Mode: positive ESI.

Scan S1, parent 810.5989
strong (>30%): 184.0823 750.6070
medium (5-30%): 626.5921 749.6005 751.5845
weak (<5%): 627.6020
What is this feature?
Best ion formula, uncertain: C46H85NO8P+. RT 20.8 min.

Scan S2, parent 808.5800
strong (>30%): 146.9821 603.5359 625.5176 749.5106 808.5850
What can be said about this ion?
Best ion formula, uncertain: C44H84NNaO8P+. Likely class: Glycerophospholipids. Confidence 0.64. RT 20.9 min.
Peaks: 146.9821 C2H5NaO4P+; 603.5359 C39H71O4+; 749.5106 C41H75NaO8P+ (loss of C3H9N); 808.5850 precursor

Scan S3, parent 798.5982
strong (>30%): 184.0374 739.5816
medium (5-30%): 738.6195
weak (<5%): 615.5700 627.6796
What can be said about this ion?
Best ion formula, uncertain: C45H85NO8P+. RT 21.0 min.
Peaks: 184.0374 C4H11NO5P+; 615.5700 C41H75O3+ (loss of C4H10NO5P)

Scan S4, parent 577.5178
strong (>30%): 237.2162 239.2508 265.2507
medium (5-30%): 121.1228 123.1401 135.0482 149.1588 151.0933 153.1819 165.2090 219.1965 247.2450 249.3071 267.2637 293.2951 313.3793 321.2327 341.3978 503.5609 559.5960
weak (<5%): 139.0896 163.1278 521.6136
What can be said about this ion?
Best ion formula, uncertain: C37H69O4+. RT 21.1 min.

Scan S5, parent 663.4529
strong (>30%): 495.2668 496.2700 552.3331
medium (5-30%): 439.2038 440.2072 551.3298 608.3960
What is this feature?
[M+H]+ of C42H63O4P, probably Tris(2,4-di-tert-butylphenyl)phosphate, CC(C)(C)c1ccc(OP(=O)(Oc2ccc(C(C)(C)C)cc2C(C)(C)C)Oc2ccc(C(C)(C)C)cc2C(C)(C)C)c(C(C)(C)C)c1. RT 21.3 min.

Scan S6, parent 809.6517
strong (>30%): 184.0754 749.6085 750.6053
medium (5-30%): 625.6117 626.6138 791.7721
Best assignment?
Probably SM 42:4;O2, C47H89N2O6P, as [M+H]+. Confidence 0.83. RT 21.6 min.
Peaks: 184.0754 C12H10NO+; 749.6085 C45H84NO5P+•; 750.6053 C44H83N2O5P+•

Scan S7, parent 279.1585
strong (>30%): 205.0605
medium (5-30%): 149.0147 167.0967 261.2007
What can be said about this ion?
Best ion formula, uncertain: C16H23O4+. This scan alone may not settle the call. Some main peaks are unassigned, so the spectrum may be mixed. RT 21.6 min.

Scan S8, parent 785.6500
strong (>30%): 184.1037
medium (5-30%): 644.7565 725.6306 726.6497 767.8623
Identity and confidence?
Best ion formula, uncertain: C45H90N2O6P+. This scan alone may not settle the call. Some main peaks are unassigned, so the spectrum may be mixed. RT 21.8 min.

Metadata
Organism or sample type: Homo sapiens
Instrument: LTQ Orbitrap Velos
Study design: Human hepatocarcinoma cells (Huh7) were infected with Ebola virus or mock-treated and sampled over a 0-72 h time course for lipidomics. The design compares infected cells with time-matched mock controls.
Sample: extract: chloroform/methanol lipid phase (MPLEx); time: 72 h; treatment: Ebola virus infection; material: hepatocarcinoma cell line cells; method: lipidomics LC-MS/MS positive mode, LTQ Orbitrap Velos
Study: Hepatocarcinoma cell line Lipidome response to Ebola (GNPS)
Tags: omics, lipidomics, Ebola
MassIVE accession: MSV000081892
